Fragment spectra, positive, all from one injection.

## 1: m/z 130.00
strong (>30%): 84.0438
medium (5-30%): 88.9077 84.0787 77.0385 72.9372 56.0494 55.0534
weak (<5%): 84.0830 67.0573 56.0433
Reads as inorganic or metal-containing ion. A better scan would help confirm this. It comes off at 2.1 min.

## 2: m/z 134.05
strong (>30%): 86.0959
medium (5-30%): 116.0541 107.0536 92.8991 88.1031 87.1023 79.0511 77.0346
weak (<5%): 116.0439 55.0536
Reads as inorganic or metal-containing ion. A better scan would help confirm this. It comes off at 2.1 min.

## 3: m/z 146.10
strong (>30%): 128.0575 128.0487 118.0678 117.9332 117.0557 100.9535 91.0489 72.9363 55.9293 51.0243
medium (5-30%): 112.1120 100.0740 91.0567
Reads as inorganic or metal-containing ion. A better scan would help confirm this. It comes off at 2.1 min.

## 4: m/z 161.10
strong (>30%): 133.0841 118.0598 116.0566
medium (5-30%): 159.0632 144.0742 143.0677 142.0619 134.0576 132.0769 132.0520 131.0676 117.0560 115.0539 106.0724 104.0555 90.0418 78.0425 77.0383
Reads as inorganic or metal-containing ion. A better scan would help confirm this. The spectrum may be mixed. It comes off at 2.1 min.

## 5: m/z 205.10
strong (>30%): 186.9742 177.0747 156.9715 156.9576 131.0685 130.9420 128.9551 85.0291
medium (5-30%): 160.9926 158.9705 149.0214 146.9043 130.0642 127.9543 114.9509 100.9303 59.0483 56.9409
Reads as inorganic or metal-containing ion. A better scan would help confirm this. It comes off at 2.1 min.

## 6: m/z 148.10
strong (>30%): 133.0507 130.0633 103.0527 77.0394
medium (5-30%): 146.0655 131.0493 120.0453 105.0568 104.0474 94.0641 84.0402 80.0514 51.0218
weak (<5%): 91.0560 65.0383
Reads as inorganic or metal-containing ion. A better scan would help confirm this. It comes off at 2.1 min.

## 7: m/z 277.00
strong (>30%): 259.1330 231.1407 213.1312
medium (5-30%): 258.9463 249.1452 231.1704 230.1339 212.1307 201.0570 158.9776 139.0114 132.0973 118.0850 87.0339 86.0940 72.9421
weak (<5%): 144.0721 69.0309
Reads as inorganic or metal-containing ion. A better scan would help confirm this. It comes off at 2.1 min.

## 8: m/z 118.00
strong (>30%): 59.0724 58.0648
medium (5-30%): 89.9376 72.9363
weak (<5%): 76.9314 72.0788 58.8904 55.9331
Reads as inorganic or metal-containing ion. A better scan would help confirm this. It comes off at 2.1 min.

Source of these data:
Organism or sample type: Mus musculus
Acquired on: ABI Sciex 5600 TripleTOF
This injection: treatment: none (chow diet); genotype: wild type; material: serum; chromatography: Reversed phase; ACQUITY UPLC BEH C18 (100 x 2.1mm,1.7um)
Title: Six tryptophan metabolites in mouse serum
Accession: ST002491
